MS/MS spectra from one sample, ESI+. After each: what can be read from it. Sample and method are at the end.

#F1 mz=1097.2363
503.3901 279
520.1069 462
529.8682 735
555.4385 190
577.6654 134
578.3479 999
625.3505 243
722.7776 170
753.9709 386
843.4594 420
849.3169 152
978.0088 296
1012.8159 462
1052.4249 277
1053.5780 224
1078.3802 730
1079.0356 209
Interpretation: Best ion formula, uncertain: C50H49O28+. Another ion of the same compound would help confirm this. Much of the strong signal is not assigned to this ion. RT 51.7 min. CE 35.

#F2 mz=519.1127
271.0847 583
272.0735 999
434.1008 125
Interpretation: The ion is C24H23O13+. A better scan would help confirm this. RT 51.5 min. CE 35.

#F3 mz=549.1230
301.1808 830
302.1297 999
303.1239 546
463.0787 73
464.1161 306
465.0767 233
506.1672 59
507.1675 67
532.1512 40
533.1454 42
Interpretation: [M+H]+ of C25H24O14; probably Chrysoeriol 7-O-(6''-malonyl-glucoside), COc1cc(-c2cc(=O)c3c(O)cc(OC4OC(COC(=O)CC(=O)O)C(O)C(O)C4O)cc3o2)ccc1O or a near isomer. A better scan would help confirm this. Estimated probability 0.79. RT 51.6 min. CE 35.
Peak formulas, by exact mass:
  m/z 302.1297 C21H18O2+•
  m/z 303.1239 C17H19O5+
Ranked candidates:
  12% Chrysoeriol 7-O-(6''-malonyl-glucoside), COc1cc(-c2cc(=O)c3c(O)cc(OC4OC(COC(=O)CC(=O)O)C(O)C(O)C4O)cc3o2)ccc1O as [M+H]+
  4% Peonidin 3-(6''-malonyl-glucoside), COc1cc(-c2[o+]c3cc(O)cc(O)c3cc2OC2OC(COC(=O)CC(=O)O)C(O)C(O)C2O)ccc1O as [M]+
  3% Luteolin 4'-methyl ether 7-(6''-malonylglucoside), COc1ccc(-c2cc(=O)c3c(O)cc(OC4OC(COC(=O)CC(=O)O)C(O)C(O)C4O)cc3o2)cc1O as [M+H]+
  81% not listed

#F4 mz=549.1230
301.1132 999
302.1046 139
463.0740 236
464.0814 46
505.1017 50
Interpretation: The ion is C25H25O14+. A better scan would help confirm this. RT 51.5 min. CE 35.

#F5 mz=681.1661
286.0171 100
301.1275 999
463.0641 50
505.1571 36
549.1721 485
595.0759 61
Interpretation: Likely formula C30H32O18 ([M+H]+, ion C30H33O18+). A better scan would help confirm this. Estimated probability 0.74. RT 51.5 min. CE 35.
Peak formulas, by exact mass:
  m/z 301.1275 C14H21O7+

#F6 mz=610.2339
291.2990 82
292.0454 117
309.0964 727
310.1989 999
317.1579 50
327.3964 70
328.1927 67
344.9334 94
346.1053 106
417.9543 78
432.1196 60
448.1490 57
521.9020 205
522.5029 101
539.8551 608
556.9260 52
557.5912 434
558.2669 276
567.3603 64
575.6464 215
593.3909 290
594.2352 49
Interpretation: Best ion formula, uncertain: C25H40NO16+. Much of the strong signal is not assigned to this ion. RT 51.6 min. CE 35.

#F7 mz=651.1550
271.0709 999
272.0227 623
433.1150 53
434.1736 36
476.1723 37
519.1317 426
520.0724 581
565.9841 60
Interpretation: The ion is C29H31O17+. A better scan would help confirm this. RT 51.7 min. CE 35.

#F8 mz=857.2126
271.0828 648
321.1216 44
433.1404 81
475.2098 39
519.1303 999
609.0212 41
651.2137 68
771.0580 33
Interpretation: Best ion formula, uncertain: C40H41O21+. A better scan would help confirm this. Estimated probability 0.81. RT 51.7 min. CE 35.
Peak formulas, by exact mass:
  m/z 519.1303 C28H23O10+

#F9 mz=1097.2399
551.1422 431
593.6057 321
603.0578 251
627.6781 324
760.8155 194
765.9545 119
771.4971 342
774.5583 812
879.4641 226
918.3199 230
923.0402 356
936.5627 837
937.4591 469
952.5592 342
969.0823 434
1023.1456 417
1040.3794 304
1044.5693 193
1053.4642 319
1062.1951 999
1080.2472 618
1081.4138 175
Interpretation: The ion is C50H49O28+. Another ion of the same compound would help confirm this. Much of the strong signal is not assigned to this ion. RT 51.2 min. CE 35.

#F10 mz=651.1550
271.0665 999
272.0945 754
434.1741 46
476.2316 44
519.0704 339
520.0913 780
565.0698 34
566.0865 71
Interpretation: The ion is C29H31O17+. A better scan would help confirm this. Much of the strong signal is not assigned to this ion. RT 51.7 min. CE 35.

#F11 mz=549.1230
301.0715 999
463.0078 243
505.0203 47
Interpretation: [M+H]+ of C25H24O14; probably Chrysoeriol 7-O-(6''-malonyl-glucoside), COc1cc(-c2cc(=O)c3c(O)cc(OC4OC(COC(=O)CC(=O)O)C(O)C(O)C4O)cc3o2)ccc1O or a near isomer. A better scan would help confirm this. Estimated probability 0.79. RT 51.5 min. CE 35.
Peak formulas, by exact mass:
  m/z 301.0715 C16H13O6+
Ranked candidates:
  12% Chrysoeriol 7-O-(6''-malonyl-glucoside), COc1cc(-c2cc(=O)c3c(O)cc(OC4OC(COC(=O)CC(=O)O)C(O)C(O)C4O)cc3o2)ccc1O as [M+H]+
  4% Peonidin 3-(6''-malonyl-glucoside), COc1cc(-c2[o+]c3cc(O)cc(O)c3cc2OC2OC(COC(=O)CC(=O)O)C(O)C(O)C2O)ccc1O as [M]+
  3% Luteolin 4'-methyl ether 7-(6''-malonylglucoside), COc1ccc(-c2cc(=O)c3c(O)cc(OC4OC(COC(=O)CC(=O)O)C(O)C(O)C4O)cc3o2)cc1O as [M+H]+
  81% not listed

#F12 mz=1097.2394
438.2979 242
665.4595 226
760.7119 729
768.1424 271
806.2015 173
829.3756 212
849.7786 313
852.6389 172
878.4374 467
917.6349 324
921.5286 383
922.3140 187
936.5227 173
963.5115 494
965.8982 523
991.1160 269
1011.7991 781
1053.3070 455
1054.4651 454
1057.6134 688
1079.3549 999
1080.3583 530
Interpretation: The ion is C50H49O28+. Another ion of the same compound would help confirm this. Much of the strong signal is not assigned to this ion. RT 51.2 min. CE 35.

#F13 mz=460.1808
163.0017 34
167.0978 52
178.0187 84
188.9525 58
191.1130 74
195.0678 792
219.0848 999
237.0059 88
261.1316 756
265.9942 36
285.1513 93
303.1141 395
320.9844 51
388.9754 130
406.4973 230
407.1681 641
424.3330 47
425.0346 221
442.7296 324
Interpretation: Best ion formula, uncertain: C20H30NO11+. A better scan would help confirm this. RT 51.6 min. CE 35.

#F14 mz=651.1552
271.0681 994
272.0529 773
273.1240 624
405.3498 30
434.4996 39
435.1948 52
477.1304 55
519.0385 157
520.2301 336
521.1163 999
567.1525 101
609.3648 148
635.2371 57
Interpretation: The ion is C29H31O17+. A better scan would help confirm this. RT 51.4 min. CE 35.

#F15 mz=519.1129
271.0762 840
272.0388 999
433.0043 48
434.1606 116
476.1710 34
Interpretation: The ion is C24H23O13+. A better scan would help confirm this. RT 51.4 min. CE 35.

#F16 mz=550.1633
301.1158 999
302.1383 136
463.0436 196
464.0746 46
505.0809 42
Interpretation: Formula: undetermined. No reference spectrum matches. The spectrum may be mixed. RT 51.5 min. CE 35.

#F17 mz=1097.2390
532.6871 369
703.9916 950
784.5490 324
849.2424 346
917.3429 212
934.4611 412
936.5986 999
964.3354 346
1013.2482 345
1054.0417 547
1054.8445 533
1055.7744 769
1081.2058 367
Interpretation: The ion is C50H49O28+. Another ion of the same compound would help confirm this. Much of the strong signal is not assigned to this ion. RT 51.3 min. CE 35.

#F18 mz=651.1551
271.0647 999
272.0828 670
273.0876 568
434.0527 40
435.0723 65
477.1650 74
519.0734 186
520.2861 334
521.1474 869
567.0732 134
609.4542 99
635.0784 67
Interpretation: The ion is C29H31O17+. A better scan would help confirm this. RT 51.4 min. CE 35.

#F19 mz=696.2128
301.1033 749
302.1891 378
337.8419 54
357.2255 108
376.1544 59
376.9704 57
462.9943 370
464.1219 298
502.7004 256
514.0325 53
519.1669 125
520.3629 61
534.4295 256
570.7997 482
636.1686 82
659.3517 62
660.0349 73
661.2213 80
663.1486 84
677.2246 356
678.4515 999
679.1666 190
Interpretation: Best ion formula, uncertain: C31H38NO17+. Much of the strong signal is not assigned to this ion. RT 51.2 min. CE 35.

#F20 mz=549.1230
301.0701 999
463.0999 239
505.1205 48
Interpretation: [M+H]+ of C25H24O14; probably Chrysoeriol 7-O-(6''-malonyl-glucoside), COc1cc(-c2cc(=O)c3c(O)cc(OC4OC(COC(=O)CC(=O)O)C(O)C(O)C4O)cc3o2)ccc1O or a near isomer. A better scan would help confirm this. Estimated probability 0.79. RT 51.5 min. CE 35.
Peak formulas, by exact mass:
  m/z 301.0701 C16H13O6+
Ranked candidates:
  12% Chrysoeriol 7-O-(6''-malonyl-glucoside), COc1cc(-c2cc(=O)c3c(O)cc(OC4OC(COC(=O)CC(=O)O)C(O)C(O)C4O)cc3o2)ccc1O as [M+H]+
  4% Peonidin 3-(6''-malonyl-glucoside), COc1cc(-c2[o+]c3cc(O)cc(O)c3cc2OC2OC(COC(=O)CC(=O)O)C(O)C(O)C2O)ccc1O as [M]+
  3% Luteolin 4'-methyl ether 7-(6''-malonylglucoside), COc1ccc(-c2cc(=O)c3c(O)cc(OC4OC(COC(=O)CC(=O)O)C(O)C(O)C4O)cc3o2)cc1O as [M+H]+
  81% not listed

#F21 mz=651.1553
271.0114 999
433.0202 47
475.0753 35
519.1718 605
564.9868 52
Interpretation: The ion is C29H31O17+. A better scan would help confirm this. Much of the strong signal is not assigned to this ion. RT 51.6 min. CE 35.

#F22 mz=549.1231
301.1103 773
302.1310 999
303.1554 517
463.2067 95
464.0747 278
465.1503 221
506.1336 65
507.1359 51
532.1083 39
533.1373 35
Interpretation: The ion is C25H25O14+. A better scan would help confirm this. RT 51.6 min. CE 35.

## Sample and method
Listed for the study as a whole: Petroselinum crispum, blank sample
MS platform: LTQ-FT (Thermo Fisher Scientific)
Sample metadata: organism: Petroselinum crispum; tissue: shoot; cultivar: Paramount
Dataset: LC-MS analysis of parsley
